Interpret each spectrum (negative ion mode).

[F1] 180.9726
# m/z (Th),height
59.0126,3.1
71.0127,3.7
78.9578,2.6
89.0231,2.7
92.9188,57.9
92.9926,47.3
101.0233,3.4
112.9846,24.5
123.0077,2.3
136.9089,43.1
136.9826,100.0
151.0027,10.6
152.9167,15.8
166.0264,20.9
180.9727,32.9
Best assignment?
Reads as inorganic or metal-containing ion. Confidence 0.80. Elutes at 0.5 min. CE 40.

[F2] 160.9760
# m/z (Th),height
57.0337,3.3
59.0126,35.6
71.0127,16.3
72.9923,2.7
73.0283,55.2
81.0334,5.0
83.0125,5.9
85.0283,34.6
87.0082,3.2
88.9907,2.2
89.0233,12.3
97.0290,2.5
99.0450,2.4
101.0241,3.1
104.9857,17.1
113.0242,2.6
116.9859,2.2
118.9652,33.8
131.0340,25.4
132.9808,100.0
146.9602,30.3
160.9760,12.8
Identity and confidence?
Mass differences fit CO to 132.9808, C2H2O to 118.9652. No confident formula. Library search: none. Elutes at 0.5 min. CE 40.

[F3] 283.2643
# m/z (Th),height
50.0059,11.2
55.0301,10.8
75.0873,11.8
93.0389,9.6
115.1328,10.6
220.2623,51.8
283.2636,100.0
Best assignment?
Ion formula probably C18H35O2-. Elutes at 0.2 min. CE 40.

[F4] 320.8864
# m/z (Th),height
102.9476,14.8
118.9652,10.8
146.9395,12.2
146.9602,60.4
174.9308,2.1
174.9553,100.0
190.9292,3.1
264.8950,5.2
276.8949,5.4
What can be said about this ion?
Reads as inorganic or metal-containing ion. Confidence 0.80. Elutes at 0.6 min. CE 40.

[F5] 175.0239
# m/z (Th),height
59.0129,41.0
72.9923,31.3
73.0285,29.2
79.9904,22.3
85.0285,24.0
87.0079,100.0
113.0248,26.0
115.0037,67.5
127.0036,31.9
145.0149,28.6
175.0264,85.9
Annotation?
The ion at 87.0079 would be the monomer if this is a proton-bound dimer. No confident formula. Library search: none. Elutes at 0.1 min. CE 40.

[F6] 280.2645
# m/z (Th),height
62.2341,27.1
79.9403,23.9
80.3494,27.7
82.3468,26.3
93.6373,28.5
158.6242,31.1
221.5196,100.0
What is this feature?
Ion formula probably C18H34NO-. This scan alone may not settle the call. Much of the strong signal is not assigned to this ion. Elutes at 0.2 min. CE 40.

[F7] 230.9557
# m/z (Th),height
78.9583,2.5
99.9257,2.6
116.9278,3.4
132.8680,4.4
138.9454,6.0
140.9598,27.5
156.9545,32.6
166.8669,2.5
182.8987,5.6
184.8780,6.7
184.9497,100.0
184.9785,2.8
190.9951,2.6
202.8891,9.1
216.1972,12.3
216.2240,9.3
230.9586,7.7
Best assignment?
Reads as inorganic or metal-containing ion. Confidence 0.80. Elutes at 0.6 min. CE 40.

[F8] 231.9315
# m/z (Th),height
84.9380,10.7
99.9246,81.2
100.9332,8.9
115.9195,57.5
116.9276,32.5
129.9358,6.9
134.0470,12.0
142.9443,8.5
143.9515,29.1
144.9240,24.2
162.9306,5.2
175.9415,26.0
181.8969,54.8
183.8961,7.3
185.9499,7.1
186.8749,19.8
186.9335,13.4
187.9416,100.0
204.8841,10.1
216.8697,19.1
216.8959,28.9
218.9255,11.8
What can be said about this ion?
Reads as inorganic or metal-containing ion. Confidence 0.80. Elutes at 0.6 min. CE 40.

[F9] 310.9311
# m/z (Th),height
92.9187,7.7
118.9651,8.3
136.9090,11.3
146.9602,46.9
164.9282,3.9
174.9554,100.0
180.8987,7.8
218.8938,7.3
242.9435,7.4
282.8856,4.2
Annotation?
Reads as inorganic or metal-containing ion. Confidence 0.80. Elutes at 0.5 min. CE 40.

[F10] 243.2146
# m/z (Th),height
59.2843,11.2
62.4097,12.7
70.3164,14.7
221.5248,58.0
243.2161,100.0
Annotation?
Ion formula probably C15H29O2-. The selected precursor is its M+2 isotope peak. Elutes at 0.1 min. CE 40.

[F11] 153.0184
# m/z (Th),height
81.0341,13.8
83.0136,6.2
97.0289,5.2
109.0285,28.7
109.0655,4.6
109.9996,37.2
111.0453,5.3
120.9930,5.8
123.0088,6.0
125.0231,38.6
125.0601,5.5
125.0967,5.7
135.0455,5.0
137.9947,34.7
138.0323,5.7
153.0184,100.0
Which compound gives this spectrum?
Ion C7H5O4-, likely [M-H]- of C7H6O4; structure open. Confidence 0.86. Elutes at 0.1 min. CE 40.
Peak formulas, by exact mass: 153.0184 C7H5O4- (precursor) | 125.0231 C6H5O3- (CO lost) | 109.0285 C6H5O2- (CO2 lost) | 97.0289 C5H5O2- (C2O2 lost) | 83.0136 C4H3O2- (C3H2O2 lost) | 81.0341 C5H5O- (C2O3 lost)

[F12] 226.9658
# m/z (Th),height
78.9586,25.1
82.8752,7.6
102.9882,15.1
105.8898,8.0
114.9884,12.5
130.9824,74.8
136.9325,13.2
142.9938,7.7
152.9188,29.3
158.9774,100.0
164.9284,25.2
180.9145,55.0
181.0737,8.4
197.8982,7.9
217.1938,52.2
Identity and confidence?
Reads as inorganic or metal-containing ion. Confidence 0.80. The spectrum may be mixed. Elutes at 0.6 min. CE 40.

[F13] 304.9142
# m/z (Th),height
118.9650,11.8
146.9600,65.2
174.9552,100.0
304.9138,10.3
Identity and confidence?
Reads as inorganic or metal-containing ion. Confidence 0.80. Elutes at 0.5 min. CE 40.

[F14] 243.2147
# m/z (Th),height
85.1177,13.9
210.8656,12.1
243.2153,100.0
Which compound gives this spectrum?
Ion formula probably C15H29O2-. The selected precursor is its M+2 isotope peak. Elutes at 0.3 min. CE 40.

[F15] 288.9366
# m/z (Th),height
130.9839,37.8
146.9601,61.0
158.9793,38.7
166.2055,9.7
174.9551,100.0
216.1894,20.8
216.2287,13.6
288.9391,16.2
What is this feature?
Reads as inorganic or metal-containing ion. Confidence 0.80. Elutes at 0.6 min. CE 40.

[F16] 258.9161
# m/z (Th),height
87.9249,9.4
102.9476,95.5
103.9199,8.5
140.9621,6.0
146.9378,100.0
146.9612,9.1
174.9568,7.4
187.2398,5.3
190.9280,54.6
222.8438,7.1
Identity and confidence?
Reads as inorganic or metal-containing ion. Confidence 0.80. Elutes at 0.6 min. CE 40.

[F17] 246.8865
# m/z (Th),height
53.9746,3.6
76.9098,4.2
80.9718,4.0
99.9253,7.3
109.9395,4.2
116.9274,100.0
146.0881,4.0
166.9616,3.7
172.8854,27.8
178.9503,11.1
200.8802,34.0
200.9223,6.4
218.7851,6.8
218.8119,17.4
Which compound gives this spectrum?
Reads as inorganic or metal-containing ion. Confidence 0.80. Elutes at 0.6 min. CE 40.

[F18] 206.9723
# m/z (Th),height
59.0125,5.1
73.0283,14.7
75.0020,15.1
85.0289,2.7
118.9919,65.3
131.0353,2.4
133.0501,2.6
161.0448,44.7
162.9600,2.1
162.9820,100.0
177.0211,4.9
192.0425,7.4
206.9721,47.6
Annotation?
Mass differences fit CO2 to 162.9820. No confident formula. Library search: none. The spectrum may be mixed. Elutes at 0.6 min. CE 40.

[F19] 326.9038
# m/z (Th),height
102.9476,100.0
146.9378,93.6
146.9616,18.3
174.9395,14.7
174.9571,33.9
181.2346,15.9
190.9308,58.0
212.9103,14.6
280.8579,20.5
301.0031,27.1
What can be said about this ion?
Reads as inorganic or metal-containing ion. Confidence 0.80. Elutes at 0.6 min. CE 40.

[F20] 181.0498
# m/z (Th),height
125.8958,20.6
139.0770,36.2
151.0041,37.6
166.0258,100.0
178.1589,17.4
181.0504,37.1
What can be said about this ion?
Ion formula probably C9H9O4-. Possibly formed in the source. The spectrum may be mixed. Elutes at 0.1 min. CE 40.

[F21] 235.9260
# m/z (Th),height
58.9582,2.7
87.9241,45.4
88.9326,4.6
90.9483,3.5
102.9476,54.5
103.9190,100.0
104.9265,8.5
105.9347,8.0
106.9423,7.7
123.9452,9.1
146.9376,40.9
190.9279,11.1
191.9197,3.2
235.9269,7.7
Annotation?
Reads as inorganic or metal-containing ion. Confidence 0.80. Elutes at 0.6 min. CE 40.

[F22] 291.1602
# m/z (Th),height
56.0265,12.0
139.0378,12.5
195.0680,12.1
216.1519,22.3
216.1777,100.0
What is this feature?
Ion formula probably C17H23O4-. Much of the strong signal is not assigned to this ion. Elutes at 0.2 min. CE 40.

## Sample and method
Source: Triticum aestivum
Acquired on: Thermo Q Exactive HF-X Orbitrap
Study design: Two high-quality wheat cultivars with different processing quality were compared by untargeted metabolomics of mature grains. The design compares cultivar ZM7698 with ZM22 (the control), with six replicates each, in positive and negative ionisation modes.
Strain: Zhengmai 7698
Method: negative polarity, C18
Extract: 80% methanol
Material: grain
Sample metadata: cultivar: ZM7698
Project: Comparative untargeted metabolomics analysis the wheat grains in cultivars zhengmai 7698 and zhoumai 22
